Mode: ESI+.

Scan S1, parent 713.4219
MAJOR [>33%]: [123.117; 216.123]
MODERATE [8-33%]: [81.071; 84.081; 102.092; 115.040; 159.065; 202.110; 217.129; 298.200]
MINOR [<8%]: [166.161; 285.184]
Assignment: Tentative composition C36H61N2O12+. Estimated probability 0.67. Eluted at 148 s.
Fragment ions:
  m/z 81.071 C6H9+
  m/z 84.081 C5H10N+
  m/z 102.092 C5H12NO+
  m/z 123.117 C9H15+
  m/z 159.065 C7H11O4+
  m/z 216.123 C10H18NO4+
  m/z 285.184 C19H25O2+
  m/z 298.200 C16H28NO4+

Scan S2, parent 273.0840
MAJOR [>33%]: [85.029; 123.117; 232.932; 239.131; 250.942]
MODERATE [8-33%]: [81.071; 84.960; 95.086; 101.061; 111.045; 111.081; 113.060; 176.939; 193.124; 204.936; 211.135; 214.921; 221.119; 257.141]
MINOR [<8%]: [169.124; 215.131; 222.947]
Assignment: The ion is C12H14N2NaO4+. This ion alone may not settle the call. Eluted at 149 s.

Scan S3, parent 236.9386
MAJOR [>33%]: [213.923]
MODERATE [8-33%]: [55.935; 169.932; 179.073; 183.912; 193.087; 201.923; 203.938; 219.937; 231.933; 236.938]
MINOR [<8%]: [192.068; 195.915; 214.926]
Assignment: Likely inorganic or metal-containing ion. Estimated probability 0.80. Eluted at 149 s.

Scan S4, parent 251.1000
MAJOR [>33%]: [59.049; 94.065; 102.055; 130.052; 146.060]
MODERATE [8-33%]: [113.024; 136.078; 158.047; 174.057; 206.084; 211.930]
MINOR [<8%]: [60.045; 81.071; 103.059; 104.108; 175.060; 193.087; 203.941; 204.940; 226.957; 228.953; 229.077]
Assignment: Low-mass fragments fit 104.108 C5H14NO+, 102.055 C4H8NO2+, 94.065 C6H8N+, 81.071 C6H9+, 60.045 C2H6NO+, 59.049 C3H7O+. Eluted at 150 s.

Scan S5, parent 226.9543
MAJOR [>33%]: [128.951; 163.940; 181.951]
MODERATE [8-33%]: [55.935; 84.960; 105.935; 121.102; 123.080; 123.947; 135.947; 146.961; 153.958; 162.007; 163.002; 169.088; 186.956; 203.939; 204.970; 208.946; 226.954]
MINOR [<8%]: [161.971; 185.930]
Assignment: Likely inorganic or metal-containing ion. Estimated probability 0.80. Eluted at 151 s.

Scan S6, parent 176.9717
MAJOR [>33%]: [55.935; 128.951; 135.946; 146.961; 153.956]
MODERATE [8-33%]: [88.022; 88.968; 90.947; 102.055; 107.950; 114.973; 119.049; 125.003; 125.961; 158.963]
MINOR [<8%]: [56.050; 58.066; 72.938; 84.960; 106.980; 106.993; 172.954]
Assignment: Likely inorganic or metal-containing ion. Estimated probability 0.80. Eluted at 152 s.

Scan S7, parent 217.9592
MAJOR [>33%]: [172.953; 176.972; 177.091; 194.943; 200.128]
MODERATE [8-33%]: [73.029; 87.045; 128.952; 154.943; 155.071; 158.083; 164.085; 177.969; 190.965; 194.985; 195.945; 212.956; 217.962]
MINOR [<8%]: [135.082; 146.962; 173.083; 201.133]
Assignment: Likely inorganic or metal-containing ion. Estimated probability 0.80. Eluted at 152 s.

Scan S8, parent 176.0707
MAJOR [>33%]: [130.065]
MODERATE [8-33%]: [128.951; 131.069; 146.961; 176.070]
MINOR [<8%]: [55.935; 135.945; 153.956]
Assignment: [M+H]+ of C10H9NO2, probably Indole-3-acetic acid, O=C(O)Cc1c[nH]c2ccccc12. Estimated probability 0.78. Eluted at 154 s.
Fragment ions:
  m/z 130.065 C9H8N+ indolylmethyl (quinolinium)
  m/z 176.070 precursor
Possible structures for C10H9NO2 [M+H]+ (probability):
  Indole-3-acetic acid, O=C(O)Cc1c[nH]c2ccccc12 0.78
  not listed 0.22

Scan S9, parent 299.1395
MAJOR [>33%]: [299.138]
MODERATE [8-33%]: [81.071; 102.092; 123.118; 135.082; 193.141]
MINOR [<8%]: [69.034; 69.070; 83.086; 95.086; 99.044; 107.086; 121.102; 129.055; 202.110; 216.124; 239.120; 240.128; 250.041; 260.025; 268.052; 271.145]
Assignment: Tentative composition C17H19N2O3+. A better scan would help confirm this. Estimated probability 0.83. Eluted at 154 s.
Fragment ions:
  m/z 69.034 C4H5O+
  m/z 69.070 C5H9+
  m/z 81.071 C6H9+
  m/z 83.086 C6H11+
  m/z 95.086 C7H11+
  m/z 99.044 C5H7O2+
  m/z 102.092 C5H12NO+
  m/z 107.086 C8H11+
  m/z 129.055 C6H9O3+
  m/z 202.110 C12H14N2O+•
  m/z 271.145 C16H19N2O2+ (loss of CO)
  m/z 299.138 precursor

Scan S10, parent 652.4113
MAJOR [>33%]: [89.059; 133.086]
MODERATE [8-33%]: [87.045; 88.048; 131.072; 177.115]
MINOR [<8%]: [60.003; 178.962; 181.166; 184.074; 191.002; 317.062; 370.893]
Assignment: [M+NH4]+ of C28H58O15, probably HO-PEG14-OH, OCCOCCOCCOCCOCCOCCOCCOCCOCCOCCOCCOCCOCCOCCO. Estimated probability 0.84. Eluted at 155 s.
Fragment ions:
  m/z 87.045 C4H7O2+
  m/z 89.059 C4H9O2+
  m/z 133.086 C6H13O3+
Possible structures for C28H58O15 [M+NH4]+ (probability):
  HO-PEG14-OH, OCCOCCOCCOCCOCCOCCOCCOCCOCCOCCOCCOCCOCCOCCO 0.84
  not listed 0.16

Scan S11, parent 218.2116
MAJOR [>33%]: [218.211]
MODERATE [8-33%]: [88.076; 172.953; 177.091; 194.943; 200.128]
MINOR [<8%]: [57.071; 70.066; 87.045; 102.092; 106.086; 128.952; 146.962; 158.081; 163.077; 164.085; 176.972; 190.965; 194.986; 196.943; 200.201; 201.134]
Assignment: Tentative composition C12H28NO2+. A better scan would help confirm this. Eluted at 155 s.

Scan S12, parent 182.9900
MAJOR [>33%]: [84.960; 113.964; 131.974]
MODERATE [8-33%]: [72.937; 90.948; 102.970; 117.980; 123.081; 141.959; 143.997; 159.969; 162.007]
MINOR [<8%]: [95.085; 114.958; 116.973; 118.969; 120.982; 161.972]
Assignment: Likely inorganic or metal-containing ion. Estimated probability 0.80. Eluted at 156 s.

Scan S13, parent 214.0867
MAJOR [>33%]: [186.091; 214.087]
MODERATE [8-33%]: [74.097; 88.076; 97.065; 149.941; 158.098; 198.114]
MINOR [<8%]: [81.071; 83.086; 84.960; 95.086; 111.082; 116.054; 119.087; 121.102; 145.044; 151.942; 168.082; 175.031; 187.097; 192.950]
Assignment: Tentative composition C13H12NO2+. This ion alone may not settle the call. Eluted at 157 s.

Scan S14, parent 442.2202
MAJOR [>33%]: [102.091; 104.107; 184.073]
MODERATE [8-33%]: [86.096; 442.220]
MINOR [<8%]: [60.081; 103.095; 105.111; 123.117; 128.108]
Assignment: A weak lead: LPC 10:1;O2, C18H36NO9P, [M+H]+. Estimated probability 0.58. Eluted at 158 s.
Fragment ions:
  m/z 60.081 C3H10N+
  m/z 86.096 C5H12N+
  m/z 102.091 C5H12NO+
  m/z 104.107 C5H14NO+
  m/z 123.117 C9H15+
  m/z 128.108 C7H14NO+
  m/z 184.073 C5H15NO4P+
  m/z 442.220 precursor

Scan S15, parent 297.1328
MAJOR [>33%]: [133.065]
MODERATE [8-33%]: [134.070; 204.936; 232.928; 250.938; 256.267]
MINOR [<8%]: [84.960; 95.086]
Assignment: C15H21O6+; most likely C15H20O6 as [M+H]+. No structure assigned. Estimated probability 0.83. Eluted at 159 s.
Fragment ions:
  m/z 95.086 C7H11+
  m/z 133.065 C9H9O+

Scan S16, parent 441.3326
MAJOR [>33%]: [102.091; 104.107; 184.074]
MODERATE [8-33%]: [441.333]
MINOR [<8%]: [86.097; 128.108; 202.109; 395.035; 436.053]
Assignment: Low-mass fragments fit 104.107 C5H14NO+, 86.097 C5H12N+. Possible markers: 104.107 (choline). Eluted at 160 s.

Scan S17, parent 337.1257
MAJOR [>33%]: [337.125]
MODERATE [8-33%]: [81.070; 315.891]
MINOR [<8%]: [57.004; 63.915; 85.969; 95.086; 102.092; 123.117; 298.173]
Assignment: Tentative composition C15H22NaO7+. This ion alone may not settle the call. Eluted at 160 s.

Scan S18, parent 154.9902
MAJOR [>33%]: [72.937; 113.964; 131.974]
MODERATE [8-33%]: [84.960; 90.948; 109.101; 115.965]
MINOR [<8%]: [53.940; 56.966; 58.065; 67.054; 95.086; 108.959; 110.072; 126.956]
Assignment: Likely inorganic or metal-containing ion. Estimated probability 0.80. Eluted at 162 s.

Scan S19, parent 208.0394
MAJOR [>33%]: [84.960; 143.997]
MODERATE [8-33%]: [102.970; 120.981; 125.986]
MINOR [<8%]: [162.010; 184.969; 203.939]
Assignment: Reads as calcium adduct ion (CaC7H10N3O2+). Estimated probability 0.80. Eluted at 162 s.

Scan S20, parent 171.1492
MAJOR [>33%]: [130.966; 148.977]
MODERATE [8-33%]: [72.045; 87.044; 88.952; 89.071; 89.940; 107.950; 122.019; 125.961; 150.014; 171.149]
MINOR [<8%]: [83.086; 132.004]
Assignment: Tentative composition C9H19N2O+. Some main peaks are unassigned, so the spectrum may be mixed. Eluted at 164 s.

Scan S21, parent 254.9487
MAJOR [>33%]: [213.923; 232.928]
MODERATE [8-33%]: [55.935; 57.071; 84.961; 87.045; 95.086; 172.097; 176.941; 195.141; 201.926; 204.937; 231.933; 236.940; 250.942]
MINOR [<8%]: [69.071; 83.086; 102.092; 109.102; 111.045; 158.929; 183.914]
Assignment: Likely inorganic or metal-containing ion. A better scan would help confirm this. Estimated probability 0.78. Eluted at 165 s.

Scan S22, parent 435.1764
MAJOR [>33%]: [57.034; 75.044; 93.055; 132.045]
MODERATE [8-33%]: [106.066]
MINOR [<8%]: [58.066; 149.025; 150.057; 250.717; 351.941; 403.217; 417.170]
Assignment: Tentative composition C21H27N2O8+. Estimated probability 0.63. Eluted at 165 s.
Fragment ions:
  m/z 57.034 C3H5O+
  m/z 58.066 C3H8N+
  m/z 75.044 C3H7O2+
  m/z 93.055 C3H9O3+
  m/z 106.066 C7H8N+
  m/z 132.045 C8H6NO+
Possible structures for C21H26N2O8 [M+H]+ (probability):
  O=C(Nc1ccc(Cc2ccc(NC(=O)OCC(O)CO)cc2)cc1)OCC(O)CO (in silico) 0.18
  not listed 0.82

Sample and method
Organism or sample type: Homo sapiens
Mass spectrometer: Q Exactive
Preparation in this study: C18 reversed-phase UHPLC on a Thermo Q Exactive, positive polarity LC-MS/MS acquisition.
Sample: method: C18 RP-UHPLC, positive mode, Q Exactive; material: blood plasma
Title: ONR HumanStudy
